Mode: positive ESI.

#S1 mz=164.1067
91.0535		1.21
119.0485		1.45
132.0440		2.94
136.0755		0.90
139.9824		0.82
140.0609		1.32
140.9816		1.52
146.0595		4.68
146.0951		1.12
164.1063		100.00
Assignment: Precursor loses H2O to 146.0951, C2H4 to 136.0755, C2H7N to 119.0485. Likely formula C10H13NO ([M+H]+, ion C10H14NO+). RT = 94 s

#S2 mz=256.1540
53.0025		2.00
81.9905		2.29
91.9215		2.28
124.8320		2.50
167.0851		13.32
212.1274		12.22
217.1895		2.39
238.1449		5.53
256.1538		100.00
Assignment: Best ion formula, uncertain: C13H22NO4+. Another ion of the same compound would help confirm this. RT = 64 s

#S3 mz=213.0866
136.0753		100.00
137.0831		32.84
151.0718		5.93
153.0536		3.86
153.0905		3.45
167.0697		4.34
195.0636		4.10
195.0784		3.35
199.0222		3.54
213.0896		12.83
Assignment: By mass alone: 136.0753 C8H10NO+. Possible markers: 136.0753 (tyrosine immonium). Formula candidates: C9H13N2O4+ (43% of fragment height). If right, neutral C9H12N2O4, [M+H]+. RT = 77 s

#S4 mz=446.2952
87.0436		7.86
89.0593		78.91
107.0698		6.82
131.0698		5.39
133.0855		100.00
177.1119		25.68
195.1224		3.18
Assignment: Likely formula C19H40O10 ([M+NH4]+, ion C19H44NO10+). RT = 232 s.
Structure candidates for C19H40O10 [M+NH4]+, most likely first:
- nonaethylene glycol monomethyl ether, COCCOCCOCCOCCOCCOCCOCCOCCOCCO 46%
- other 54%

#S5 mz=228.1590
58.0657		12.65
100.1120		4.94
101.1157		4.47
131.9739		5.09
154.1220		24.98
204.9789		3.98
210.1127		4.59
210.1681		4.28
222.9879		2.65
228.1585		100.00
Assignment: Likely formula C12H21NO3 ([M+H]+, ion C12H22NO3+). RT = 67 s

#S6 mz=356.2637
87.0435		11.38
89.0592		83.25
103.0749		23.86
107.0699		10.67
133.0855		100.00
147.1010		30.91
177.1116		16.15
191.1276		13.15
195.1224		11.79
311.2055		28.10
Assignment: Precursor loses C2H7N to 311.2055. Best ion formula, uncertain: C16H38NO7+. RT = 215 s

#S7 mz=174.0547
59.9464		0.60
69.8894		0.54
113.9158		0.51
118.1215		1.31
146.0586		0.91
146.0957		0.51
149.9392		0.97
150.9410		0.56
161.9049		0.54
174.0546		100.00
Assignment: Precursor loses CO to 146.0586. Ion formula C10H8NO2+; adduct and structure open. This scan alone may not settle the call. RT = 69 s

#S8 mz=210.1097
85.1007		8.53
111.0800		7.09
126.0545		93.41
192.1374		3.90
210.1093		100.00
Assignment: Likely formula C9H17NO3 ([M+Na]+, ion C9H17NNaO3+). Another ion of the same compound would help confirm this. RT = 211 s

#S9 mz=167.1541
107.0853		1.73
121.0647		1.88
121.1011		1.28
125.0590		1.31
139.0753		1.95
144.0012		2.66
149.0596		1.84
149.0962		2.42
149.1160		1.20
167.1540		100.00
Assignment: Best ion formula, uncertain: C10H19N2+. Another ion of the same compound would help confirm this. RT = 41 s

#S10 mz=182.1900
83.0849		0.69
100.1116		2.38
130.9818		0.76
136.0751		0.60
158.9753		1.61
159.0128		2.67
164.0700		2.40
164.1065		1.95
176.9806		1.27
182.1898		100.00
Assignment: Best ion formula, uncertain: C12H24N+. RT = 58 s

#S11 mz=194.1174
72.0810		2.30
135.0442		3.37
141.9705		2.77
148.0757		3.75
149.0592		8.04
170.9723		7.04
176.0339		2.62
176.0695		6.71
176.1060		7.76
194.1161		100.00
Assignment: Precursor loses H2O to 176.1060, C2H7N to 149.0592, C2H6O to 148.0757, C3H9N to 135.0442. Ion formula C11H16NO2+; adduct and structure open. This scan alone may not settle the call. RT = 66 s

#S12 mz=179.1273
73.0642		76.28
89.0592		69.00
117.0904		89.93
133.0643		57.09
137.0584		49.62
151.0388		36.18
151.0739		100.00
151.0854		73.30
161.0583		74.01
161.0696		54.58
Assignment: Ion formula C8H19O4+; adduct and structure open. RT = 166 s

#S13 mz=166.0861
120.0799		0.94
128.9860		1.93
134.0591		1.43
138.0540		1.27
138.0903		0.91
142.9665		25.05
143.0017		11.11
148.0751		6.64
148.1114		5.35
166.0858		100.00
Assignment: Precursor loses H2O to 148.0751. Likely formula C9H11NO2 ([M+H]+, ion C9H12NO2+). RT = 54 s

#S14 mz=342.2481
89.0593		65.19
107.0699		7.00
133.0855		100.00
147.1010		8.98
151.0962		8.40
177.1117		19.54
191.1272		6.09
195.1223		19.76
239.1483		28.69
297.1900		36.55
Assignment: Precursor loses C2H7N to 297.1900. Likely formula C15H32O7 ([M+NH4]+, ion C15H36NO7+). RT = 184 s

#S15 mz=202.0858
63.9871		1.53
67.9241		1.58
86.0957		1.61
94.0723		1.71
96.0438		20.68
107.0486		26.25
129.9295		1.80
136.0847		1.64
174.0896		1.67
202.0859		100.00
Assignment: Best ion formula, uncertain: C12H12NO2+. RT = 80 s.
Structure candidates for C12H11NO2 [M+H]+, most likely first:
- 1-[(4-hydroxyphenyl)methyl]pyrrole-2-carbaldehyde, O=Cc1cccn1Cc1ccc(O)cc1 10%
- 4-(pyridin-3-yloxymethyl)phenol, Oc1ccc(COc2cccnc2)cc1 10%
- 1-[(4-hydroxyphenyl)methyl]pyridin-4-one, O=c1ccn(Cc2ccc(O)cc2)cc1 3%
- other 77%

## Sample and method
Source given for the study: environmental samples
Acquired on: LTQ Orbitrap Elite
Run details: material: sea spray aerosol on filter
Study: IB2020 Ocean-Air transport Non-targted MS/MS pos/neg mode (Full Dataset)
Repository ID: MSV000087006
